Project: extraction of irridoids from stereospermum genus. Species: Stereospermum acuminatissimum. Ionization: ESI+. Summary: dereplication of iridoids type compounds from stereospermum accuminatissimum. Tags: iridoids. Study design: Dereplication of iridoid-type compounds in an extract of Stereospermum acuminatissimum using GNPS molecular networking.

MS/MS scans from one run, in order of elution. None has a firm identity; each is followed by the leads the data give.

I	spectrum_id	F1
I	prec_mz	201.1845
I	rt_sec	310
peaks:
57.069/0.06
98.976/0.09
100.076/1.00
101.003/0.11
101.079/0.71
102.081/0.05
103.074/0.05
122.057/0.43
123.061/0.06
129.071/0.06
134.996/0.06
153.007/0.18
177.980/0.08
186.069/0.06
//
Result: Best ion formula, uncertain: C12H25O2+. This scan alone may not settle the call. Some main peaks are unassigned, so the spectrum may be mixed.

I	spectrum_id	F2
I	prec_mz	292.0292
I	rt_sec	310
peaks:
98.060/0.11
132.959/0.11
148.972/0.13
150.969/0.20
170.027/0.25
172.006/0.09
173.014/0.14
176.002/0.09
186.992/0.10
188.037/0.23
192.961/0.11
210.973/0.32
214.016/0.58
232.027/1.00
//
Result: Likely iron adduct ion: FeC9H18NO4S+. Confidence 0.90.

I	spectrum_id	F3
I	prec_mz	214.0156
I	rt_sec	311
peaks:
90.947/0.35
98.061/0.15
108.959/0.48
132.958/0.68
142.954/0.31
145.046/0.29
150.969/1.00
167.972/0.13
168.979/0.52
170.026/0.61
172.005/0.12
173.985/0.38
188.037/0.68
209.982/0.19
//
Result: Likely inorganic or metal-containing ion. Confidence 0.80.

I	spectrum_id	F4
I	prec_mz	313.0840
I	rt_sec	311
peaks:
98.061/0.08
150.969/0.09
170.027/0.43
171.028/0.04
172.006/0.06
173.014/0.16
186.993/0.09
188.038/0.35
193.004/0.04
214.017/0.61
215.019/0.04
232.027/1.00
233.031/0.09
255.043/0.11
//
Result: Likely iron adduct ion: FeC12H21N2O4+. Confidence 0.70.

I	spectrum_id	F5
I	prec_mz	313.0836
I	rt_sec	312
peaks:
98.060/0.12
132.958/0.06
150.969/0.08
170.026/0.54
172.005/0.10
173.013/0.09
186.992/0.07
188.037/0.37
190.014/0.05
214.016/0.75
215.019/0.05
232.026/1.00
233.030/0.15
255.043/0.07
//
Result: Likely iron adduct ion: FeC12H21N2O4+. Confidence 0.70.

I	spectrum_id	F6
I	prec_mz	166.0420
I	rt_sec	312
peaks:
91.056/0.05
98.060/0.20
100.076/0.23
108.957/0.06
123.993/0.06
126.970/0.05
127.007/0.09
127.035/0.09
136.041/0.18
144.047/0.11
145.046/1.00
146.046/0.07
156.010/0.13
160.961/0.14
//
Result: Unassigned.

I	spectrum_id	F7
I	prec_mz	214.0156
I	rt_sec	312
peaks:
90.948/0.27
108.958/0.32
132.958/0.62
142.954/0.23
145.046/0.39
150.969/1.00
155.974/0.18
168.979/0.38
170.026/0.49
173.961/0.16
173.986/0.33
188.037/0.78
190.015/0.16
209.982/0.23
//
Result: Likely inorganic or metal-containing ion. Confidence 0.80.

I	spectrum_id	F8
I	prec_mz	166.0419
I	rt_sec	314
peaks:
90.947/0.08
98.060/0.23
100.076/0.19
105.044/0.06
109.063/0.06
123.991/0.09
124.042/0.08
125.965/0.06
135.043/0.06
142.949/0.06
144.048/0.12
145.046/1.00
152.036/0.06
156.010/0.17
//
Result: No confident match or formula.

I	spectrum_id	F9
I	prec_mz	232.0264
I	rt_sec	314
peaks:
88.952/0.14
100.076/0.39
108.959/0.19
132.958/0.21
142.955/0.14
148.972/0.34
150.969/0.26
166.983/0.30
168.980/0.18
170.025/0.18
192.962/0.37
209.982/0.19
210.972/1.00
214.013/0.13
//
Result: Likely inorganic or metal-containing ion. Confidence 0.65.

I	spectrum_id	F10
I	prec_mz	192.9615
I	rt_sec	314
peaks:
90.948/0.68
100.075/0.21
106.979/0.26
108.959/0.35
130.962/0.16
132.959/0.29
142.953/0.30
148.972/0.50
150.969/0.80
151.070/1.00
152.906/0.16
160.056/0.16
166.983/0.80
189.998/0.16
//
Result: Likely inorganic or metal-containing ion. Confidence 0.80.

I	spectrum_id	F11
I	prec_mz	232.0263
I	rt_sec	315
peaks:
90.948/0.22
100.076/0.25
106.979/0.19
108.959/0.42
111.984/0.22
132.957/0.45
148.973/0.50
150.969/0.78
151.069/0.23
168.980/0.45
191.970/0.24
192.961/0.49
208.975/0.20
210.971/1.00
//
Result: Likely inorganic or metal-containing ion. Confidence 0.65.

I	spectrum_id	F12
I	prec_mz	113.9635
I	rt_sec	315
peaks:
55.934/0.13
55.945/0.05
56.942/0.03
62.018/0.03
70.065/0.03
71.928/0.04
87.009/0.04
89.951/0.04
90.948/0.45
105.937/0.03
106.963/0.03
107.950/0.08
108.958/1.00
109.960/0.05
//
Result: Likely inorganic or metal-containing ion. Confidence 0.80.

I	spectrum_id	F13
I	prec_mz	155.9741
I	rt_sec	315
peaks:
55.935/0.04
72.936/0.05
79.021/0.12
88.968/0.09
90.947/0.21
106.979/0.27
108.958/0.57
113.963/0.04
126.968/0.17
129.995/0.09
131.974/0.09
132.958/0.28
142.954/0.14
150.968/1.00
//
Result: Likely inorganic or metal-containing ion. Confidence 0.80.

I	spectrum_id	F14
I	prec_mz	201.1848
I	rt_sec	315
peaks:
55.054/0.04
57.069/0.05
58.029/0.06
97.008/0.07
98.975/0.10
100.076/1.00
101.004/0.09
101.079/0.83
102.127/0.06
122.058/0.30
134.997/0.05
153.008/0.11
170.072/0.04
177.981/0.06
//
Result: Best ion formula, uncertain: C12H25O2+. This scan alone may not settle the call. Some main peaks are unassigned, so the spectrum may be mixed.

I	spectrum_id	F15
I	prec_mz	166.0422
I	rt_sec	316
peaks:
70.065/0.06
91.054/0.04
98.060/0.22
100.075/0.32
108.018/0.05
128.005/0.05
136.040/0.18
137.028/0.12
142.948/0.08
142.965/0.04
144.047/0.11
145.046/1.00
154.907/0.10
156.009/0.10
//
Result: Unassigned.

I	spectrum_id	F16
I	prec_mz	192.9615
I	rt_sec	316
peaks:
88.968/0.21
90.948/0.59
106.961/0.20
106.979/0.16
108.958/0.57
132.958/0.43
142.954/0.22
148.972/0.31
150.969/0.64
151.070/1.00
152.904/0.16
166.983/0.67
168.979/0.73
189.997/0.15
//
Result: Likely inorganic or metal-containing ion. Confidence 0.80.

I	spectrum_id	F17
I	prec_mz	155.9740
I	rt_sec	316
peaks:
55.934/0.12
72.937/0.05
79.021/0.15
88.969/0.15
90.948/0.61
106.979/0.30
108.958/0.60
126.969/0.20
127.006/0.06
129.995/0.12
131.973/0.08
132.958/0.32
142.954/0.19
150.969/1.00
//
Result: Likely inorganic or metal-containing ion. Confidence 0.80.

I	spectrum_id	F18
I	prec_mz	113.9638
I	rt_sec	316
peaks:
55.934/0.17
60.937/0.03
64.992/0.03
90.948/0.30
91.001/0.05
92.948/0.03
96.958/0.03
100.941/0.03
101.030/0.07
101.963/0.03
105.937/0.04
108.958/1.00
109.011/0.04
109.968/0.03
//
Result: Likely inorganic or metal-containing ion. Confidence 0.80.

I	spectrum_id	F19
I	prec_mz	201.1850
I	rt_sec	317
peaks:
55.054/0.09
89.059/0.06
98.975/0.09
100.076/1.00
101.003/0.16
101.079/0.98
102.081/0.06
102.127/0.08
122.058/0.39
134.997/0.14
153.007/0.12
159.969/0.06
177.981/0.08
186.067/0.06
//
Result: Best ion formula, uncertain: C12H25O2+. This scan alone may not settle the call. Some main peaks are unassigned, so the spectrum may be mixed.

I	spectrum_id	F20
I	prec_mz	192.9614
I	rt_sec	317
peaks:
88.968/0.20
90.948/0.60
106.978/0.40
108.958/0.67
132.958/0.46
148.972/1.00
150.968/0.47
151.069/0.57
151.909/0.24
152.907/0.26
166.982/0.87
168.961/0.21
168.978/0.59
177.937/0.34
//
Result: Likely inorganic or metal-containing ion. Confidence 0.80.

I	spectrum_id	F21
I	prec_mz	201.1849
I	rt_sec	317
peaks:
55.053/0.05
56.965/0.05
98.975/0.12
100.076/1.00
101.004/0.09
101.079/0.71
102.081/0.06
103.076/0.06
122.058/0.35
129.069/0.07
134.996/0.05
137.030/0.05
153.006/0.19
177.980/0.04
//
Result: Small ions: 103.076 C5H11O2+.

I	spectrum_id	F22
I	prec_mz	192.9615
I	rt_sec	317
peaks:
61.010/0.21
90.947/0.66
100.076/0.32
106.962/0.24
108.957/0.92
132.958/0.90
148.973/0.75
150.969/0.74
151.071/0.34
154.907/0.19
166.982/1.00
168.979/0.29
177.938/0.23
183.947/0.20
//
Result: Likely inorganic or metal-containing ion. Confidence 0.80.

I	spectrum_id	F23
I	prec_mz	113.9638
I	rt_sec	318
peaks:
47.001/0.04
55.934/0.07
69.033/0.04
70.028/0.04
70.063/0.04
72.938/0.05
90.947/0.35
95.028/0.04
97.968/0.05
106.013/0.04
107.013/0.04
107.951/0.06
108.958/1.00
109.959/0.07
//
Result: Likely inorganic or metal-containing ion. Confidence 0.80.

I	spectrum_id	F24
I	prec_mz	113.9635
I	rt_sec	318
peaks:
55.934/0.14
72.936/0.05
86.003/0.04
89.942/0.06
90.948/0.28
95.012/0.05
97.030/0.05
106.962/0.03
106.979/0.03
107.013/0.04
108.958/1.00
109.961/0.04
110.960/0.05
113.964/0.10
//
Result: Likely inorganic or metal-containing ion. Confidence 0.80.

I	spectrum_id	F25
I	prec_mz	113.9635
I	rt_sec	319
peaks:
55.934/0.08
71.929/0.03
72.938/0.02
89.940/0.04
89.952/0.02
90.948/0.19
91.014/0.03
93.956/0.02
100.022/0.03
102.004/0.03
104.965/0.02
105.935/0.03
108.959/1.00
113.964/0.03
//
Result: Likely inorganic or metal-containing ion. Confidence 0.80.

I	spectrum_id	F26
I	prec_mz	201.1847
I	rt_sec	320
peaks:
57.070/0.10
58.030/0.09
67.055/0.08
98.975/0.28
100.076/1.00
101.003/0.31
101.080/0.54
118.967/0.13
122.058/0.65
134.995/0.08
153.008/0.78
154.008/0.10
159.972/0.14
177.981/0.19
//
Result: Small ions: 57.070 C4H9+.

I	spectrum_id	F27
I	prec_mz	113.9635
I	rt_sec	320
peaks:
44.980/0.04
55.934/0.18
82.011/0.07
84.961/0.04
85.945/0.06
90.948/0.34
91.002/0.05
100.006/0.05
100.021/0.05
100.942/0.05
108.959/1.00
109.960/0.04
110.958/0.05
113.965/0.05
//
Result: Likely inorganic or metal-containing ion. Confidence 0.80.

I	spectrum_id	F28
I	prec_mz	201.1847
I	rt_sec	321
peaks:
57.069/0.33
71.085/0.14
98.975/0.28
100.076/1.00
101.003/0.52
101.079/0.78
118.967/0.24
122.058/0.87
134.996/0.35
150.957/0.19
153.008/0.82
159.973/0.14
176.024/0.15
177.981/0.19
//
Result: Small ions: 71.085 C5H11+, 57.069 C4H9+.

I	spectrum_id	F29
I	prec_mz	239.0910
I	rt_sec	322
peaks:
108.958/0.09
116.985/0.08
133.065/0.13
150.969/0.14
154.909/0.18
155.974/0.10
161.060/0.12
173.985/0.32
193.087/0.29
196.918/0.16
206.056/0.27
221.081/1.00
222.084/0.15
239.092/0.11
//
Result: Best ion formula, uncertain: C12H15O5+. This scan alone may not settle the call.
